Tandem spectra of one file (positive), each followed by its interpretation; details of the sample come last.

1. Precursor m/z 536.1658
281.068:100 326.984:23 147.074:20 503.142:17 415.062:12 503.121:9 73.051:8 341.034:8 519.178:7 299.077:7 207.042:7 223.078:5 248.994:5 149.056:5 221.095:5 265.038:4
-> Reads as siloxane background ion. This scan alone may not settle the call. (p = 0.93). Elutes at 0.2 min.

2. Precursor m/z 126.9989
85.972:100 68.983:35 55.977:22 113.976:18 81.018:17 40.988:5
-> Reads as inorganic or metal-containing ion. (p = 0.80). Elutes at 0.6 min.

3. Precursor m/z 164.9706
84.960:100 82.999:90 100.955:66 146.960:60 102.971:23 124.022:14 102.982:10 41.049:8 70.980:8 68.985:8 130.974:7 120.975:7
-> Reads as inorganic or metal-containing ion. (p = 0.80). Elutes at 0.6 min.

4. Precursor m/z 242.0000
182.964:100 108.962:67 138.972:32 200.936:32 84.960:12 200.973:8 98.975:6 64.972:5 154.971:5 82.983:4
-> Reads as inorganic or metal-containing ion. (p = 0.80). Elutes at 0.6 min.

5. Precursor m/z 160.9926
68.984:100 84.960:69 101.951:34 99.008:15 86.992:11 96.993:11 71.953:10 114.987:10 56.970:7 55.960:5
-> Reads as inorganic or metal-containing ion. (p = 0.80). Elutes at 0.6 min.

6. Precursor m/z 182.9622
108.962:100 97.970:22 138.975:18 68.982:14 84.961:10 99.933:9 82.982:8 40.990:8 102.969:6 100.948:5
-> Reads as inorganic or metal-containing ion. (p = 0.80). Elutes at 0.6 min.

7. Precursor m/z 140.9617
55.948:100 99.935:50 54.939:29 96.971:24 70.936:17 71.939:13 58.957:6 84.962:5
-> Reads as inorganic or metal-containing ion. (p = 0.80). Elutes at 0.6 min.

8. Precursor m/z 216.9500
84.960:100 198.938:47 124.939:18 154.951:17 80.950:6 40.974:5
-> Reads as inorganic or metal-containing ion. (p = 0.80). Elutes at 0.6 min.

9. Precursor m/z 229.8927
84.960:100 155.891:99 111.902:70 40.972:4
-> Reads as inorganic or metal-containing ion. (p = 0.80). Elutes at 0.6 min.

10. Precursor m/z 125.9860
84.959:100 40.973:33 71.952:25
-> Reads as inorganic or metal-containing ion. (p = 0.80). Elutes at 0.6 min.

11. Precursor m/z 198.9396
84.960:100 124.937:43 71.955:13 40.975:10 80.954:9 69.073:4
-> Reads as inorganic or metal-containing ion. (p = 0.80). Elutes at 0.6 min.

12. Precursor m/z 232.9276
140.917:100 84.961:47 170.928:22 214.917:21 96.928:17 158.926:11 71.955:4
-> Neutral losses: H2O to 214.917, C2H2O3 to 158.926. Elutes at 0.6 min.

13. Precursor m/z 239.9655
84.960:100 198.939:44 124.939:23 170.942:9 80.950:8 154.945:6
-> Reads as inorganic or metal-containing ion. (p = 0.80). Elutes at 0.6 min.

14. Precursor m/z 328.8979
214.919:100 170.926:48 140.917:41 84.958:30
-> Reads as inorganic or metal-containing ion. (p = 0.80). Elutes at 0.6 min.

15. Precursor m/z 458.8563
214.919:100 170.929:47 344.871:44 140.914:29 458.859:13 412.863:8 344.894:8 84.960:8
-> Reads as inorganic or metal-containing ion. (p = 0.80). Elutes at 0.6 min.

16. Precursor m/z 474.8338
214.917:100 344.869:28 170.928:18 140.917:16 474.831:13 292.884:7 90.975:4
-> Reads as inorganic or metal-containing ion. (p = 0.80). Elutes at 0.6 min.

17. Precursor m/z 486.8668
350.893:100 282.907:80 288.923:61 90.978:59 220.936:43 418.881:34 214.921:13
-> Reads as inorganic or metal-containing ion. (p = 0.80). Elutes at 0.6 min.

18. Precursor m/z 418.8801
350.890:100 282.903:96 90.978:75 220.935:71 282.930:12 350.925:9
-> Reads as inorganic or metal-containing ion. (p = 0.80). Elutes at 0.6 min.

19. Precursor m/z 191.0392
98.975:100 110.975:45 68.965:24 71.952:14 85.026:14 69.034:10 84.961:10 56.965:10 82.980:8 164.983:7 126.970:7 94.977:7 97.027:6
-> Reads as calcium adduct ion (CaC6H14NOCl+). (p = 0.64). Elutes at 0.6 min.

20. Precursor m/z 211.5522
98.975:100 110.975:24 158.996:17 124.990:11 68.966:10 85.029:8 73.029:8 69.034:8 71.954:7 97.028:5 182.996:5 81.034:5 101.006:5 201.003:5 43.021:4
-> Unknown. Elutes at 0.6 min.

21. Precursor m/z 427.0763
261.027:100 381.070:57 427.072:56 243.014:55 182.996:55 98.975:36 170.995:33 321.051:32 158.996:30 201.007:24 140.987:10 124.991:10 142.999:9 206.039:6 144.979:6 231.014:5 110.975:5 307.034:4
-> Neutral losses: CH2O2 to 381.070. Low-mass fragments fit 142.999 C5H3O5+. Elutes at 0.6 min.

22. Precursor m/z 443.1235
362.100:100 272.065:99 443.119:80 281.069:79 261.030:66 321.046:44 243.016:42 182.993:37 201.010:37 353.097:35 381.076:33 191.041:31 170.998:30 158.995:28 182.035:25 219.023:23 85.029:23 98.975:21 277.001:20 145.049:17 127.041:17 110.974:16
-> Neutral losses: C6H10O5 to 281.069. Low-mass fragments fit 85.029 C4H5O2+. Tentative formulas, best first: C17H23N4O8S+ (100% of fragment height). Elutes at 0.7 min.

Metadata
Source given for the study: unidentified soil organisms
Acquired on: TripleTOF 5600
Sample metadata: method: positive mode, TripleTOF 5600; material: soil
Data set: Nitrogen deposition soil samples
